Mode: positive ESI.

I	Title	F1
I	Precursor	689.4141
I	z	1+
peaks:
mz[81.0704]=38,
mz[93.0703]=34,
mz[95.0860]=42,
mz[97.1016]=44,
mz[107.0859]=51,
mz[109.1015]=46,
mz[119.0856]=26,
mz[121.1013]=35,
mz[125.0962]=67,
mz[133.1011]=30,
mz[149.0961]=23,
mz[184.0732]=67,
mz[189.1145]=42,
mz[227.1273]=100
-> By mass alone: 119.0856 C9H11+, 109.1015 C8H13+, 107.0859 C8H11+, 97.1016 C7H13+, 95.0860 C7H11+, 93.0703 C7H9+, 81.0704 C6H9+. No formula scored well. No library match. Retention time: 5.0 min.

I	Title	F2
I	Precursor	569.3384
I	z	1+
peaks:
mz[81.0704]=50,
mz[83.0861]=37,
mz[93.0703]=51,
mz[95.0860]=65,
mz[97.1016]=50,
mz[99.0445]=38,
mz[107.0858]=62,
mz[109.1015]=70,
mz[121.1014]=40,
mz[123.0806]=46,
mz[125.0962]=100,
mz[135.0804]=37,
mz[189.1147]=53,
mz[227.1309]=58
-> By mass alone: 109.1015 C8H13+, 107.0858 C8H11+, 99.0445 C5H7O2+, 97.1016 C7H13+, 95.0860 C7H11+, 93.0703 C7H9+, 83.0861 C6H11+, 81.0704 C6H9+. Formula candidates: C36H45N2O4+ 0.09. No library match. Retention time: 5.0 min.

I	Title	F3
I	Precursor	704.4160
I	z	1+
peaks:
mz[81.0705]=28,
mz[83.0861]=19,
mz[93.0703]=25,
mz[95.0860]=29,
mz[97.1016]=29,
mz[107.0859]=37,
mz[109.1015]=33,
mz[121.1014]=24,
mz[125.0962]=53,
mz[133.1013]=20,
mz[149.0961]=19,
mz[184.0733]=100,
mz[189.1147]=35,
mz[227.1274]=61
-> By mass alone: 109.1015 C8H13+, 107.0859 C8H11+, 97.1016 C7H13+, 95.0860 C7H11+, 93.0703 C7H9+, 83.0861 C6H11+, 81.0705 C6H9+. Formula candidates: C42H58NO8+ 0.34. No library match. Retention time: 5.0 min.

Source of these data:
Organism or sample type: Homo sapiens
Instrument: Q Exactive
Preparation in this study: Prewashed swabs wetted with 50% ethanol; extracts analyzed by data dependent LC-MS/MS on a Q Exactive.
Extract: 50% ethanol swab
Material: skin and surface swab
Data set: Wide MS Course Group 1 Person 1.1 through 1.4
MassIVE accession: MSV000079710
